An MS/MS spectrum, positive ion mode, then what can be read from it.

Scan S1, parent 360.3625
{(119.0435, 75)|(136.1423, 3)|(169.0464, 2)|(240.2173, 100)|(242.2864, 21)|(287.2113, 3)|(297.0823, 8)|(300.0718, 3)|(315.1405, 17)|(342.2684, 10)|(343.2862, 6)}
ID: The ion is C25H46N+. A better scan would help confirm this. Eluted at 20.3 min.

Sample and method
Organism or sample type: Mus musculus
Mass spectrometer: LTQ Orbitrap Velos Pro
Sample: method: lipidomics LC-MS/MS positive mode, LTQ Orbitrap Velos Pro; time: 1 days; material: lung
Project: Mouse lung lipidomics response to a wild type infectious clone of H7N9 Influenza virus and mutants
